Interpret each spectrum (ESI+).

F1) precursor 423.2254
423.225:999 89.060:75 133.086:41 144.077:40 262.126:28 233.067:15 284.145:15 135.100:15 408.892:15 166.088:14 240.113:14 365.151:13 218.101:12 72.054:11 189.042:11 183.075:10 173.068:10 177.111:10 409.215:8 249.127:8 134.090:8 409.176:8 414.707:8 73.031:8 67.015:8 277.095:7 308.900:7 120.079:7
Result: No formula scored well. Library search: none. Retention time: 697 s.

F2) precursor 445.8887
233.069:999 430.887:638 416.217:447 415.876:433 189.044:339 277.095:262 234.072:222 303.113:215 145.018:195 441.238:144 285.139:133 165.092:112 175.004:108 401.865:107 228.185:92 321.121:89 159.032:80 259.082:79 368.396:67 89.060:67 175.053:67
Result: Losses from the precursor: CH2O to 415.876. No formula scored well. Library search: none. Retention time: 700 s.

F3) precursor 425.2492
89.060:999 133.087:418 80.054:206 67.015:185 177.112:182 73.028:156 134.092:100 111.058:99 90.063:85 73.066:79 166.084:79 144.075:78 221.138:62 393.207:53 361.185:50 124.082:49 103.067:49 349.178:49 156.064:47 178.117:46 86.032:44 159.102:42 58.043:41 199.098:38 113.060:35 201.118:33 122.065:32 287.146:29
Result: No formula scored well. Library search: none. Retention time: 703 s.

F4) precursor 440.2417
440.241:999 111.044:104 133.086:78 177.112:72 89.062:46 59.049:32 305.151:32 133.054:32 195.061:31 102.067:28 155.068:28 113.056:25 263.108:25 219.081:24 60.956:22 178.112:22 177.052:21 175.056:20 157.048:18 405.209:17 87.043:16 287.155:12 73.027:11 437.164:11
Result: No formula scored well. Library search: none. Retention time: 706 s.

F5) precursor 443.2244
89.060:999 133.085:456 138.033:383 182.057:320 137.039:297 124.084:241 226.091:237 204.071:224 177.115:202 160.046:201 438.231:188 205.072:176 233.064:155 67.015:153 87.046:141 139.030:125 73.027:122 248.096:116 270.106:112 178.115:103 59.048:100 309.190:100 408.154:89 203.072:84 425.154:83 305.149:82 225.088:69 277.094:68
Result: No formula scored well. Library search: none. Retention time: 708 s.

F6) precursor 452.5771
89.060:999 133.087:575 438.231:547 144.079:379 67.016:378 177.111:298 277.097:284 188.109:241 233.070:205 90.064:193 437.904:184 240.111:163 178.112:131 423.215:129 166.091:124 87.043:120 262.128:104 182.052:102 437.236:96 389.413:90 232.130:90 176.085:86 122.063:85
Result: No formula scored well. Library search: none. Retention time: 708 s.

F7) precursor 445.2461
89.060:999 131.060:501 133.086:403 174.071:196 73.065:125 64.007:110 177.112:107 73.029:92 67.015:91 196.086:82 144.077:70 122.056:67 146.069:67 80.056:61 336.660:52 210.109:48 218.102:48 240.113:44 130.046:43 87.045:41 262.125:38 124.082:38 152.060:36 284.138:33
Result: No formula scored well. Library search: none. Retention time: 709 s.

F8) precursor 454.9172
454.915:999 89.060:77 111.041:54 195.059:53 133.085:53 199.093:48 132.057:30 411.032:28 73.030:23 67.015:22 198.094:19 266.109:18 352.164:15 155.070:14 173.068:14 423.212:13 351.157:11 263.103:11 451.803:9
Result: No formula scored well. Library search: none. Retention time: 711 s.

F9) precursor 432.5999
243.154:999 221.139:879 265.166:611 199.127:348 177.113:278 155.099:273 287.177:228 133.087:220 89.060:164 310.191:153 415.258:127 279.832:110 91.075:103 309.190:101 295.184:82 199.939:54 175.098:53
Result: No formula scored well. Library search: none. Retention time: 713 s.

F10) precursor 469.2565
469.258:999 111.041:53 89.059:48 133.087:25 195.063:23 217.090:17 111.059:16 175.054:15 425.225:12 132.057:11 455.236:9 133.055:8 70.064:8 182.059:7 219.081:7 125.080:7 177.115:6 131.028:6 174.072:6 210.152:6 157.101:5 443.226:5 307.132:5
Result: No formula scored well. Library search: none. Retention time: 713 s.

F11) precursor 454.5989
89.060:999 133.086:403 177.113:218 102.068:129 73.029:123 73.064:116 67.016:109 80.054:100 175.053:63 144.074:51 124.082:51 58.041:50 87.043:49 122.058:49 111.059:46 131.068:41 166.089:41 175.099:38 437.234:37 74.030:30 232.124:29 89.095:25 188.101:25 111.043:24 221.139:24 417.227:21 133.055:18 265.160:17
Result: No formula scored well. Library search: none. Retention time: 714 s.

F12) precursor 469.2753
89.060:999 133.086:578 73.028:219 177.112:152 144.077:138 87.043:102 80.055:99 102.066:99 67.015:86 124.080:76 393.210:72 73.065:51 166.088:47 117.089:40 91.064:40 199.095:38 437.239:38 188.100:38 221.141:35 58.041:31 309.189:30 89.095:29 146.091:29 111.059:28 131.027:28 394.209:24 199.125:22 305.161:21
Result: No formula scored well. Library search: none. Retention time: 719 s.

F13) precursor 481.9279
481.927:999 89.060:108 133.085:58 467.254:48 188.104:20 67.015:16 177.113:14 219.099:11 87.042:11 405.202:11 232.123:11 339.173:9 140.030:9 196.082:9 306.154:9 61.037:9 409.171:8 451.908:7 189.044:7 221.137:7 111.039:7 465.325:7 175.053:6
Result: No formula scored well. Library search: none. Retention time: 719 s.

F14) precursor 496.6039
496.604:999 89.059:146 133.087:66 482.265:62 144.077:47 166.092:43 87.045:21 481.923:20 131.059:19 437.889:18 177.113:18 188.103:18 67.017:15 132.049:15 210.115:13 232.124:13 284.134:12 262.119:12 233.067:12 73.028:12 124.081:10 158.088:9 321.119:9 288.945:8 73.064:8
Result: No formula scored well. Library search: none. Retention time: 724 s.

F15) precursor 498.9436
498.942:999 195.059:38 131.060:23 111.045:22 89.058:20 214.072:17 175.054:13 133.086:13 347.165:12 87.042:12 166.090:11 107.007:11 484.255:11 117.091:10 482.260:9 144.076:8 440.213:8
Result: No formula scored well. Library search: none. Retention time: 725 s.

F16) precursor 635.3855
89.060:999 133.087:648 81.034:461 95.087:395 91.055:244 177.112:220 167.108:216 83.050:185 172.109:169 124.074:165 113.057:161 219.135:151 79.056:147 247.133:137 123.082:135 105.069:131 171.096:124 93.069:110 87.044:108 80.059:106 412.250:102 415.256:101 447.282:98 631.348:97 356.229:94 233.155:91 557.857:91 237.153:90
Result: Likely HO-PEG14-OH, OCCOCCOCCOCCOCCOCCOCCOCCOCCOCCOCCOCCOCCOCCO (C28H58O15, [M+H]+). Retention time: 727 s.
Peaks: 415.256 C18H39O10+; 247.133 C15H19O3+; 233.155 C15H21O2+; 219.135 C14H19O2+; 177.112 C8H17O4+; 167.108 C10H15O2+; 133.087 C6H13O3+; 123.082 C8H11O+; 105.069 C8H9+; 95.087 C7H11+; 93.069 C7H9+; 91.055 C7H7+; 89.060 C4H9O2+; 87.044 C4H7O2+; 83.050 C5H7O+; 81.034 C5H5O+; 79.056 C6H7+
Candidates for C28H58O15 [M+H]+, with the chance of each: HO-PEG14-OH, OCCOCCOCCOCCOCCOCCOCCOCCOCCOCCOCCOCCOCCOCCO: 0.79; none of these: 0.21

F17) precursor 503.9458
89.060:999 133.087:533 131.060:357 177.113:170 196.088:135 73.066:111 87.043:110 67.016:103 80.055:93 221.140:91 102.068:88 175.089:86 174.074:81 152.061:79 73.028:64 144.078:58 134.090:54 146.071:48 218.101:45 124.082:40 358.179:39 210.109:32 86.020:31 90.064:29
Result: No formula scored well. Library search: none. Retention time: 728 s.

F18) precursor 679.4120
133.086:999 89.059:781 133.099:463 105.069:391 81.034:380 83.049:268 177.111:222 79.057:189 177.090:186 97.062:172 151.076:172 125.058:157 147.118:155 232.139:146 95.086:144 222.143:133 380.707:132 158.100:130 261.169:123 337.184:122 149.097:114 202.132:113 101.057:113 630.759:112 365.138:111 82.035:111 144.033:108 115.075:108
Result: [M+H]+ of C30H62O16; best candidate, uncertain: HO-PEG15-OH, OCCOCCOCCOCCOCCOCCOCCOCCOCCOCCOCCOCCOCCOCCOCCO. Retention time: 732 s.
Peaks: 337.184 C15H29O8+; 261.169 C13H25O5+; 177.111 C8H17O4+; 177.090 C11H13O2+; 151.076 C9H11O2+; 149.097 C10H13O+; 133.099 C10H13+; 133.086 C6H13O3+; 125.058 C7H9O2+; 115.075 C6H11O2+; 105.069 C8H9+; 95.086 C7H11+; 89.059 C4H9O2+; 83.049 C5H7O+; 81.034 C5H5O+
Candidates for C30H62O16 [M+H]+, with the chance of each: HO-PEG15-OH, OCCOCCOCCOCCOCCOCCOCCOCCOCCOCCOCCOCCOCCOCCOCCO: 0.52; none of these: 0.48

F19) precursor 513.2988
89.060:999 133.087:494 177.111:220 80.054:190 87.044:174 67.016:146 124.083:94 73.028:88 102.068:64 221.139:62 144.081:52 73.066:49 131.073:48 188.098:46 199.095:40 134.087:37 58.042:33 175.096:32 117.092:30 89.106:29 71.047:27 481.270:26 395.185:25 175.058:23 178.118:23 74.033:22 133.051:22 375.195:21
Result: No formula scored well. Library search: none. Retention time: 732 s.

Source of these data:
Species: Mus musculus
Instrument: 6545 Q-TOF LC/MS
Preparation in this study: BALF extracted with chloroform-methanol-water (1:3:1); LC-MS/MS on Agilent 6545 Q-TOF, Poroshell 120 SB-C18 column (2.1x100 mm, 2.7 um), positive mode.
Extract: chloroform-methanol-water (1:3:1)
Health: ARDS model
Treatment: LPS ARDS plus IL4 engineered EVs
Latitude and longitude as deposited: 40.00 N, 83.02 W
Material: bronchoalveolar lavage fluid
Study: Metadata upload MSV000089900 -GNPS - Untargeted metabolomics of mice BALF (treatment of ARDS with engineered EVs) (POSITIVE mode)
Accession: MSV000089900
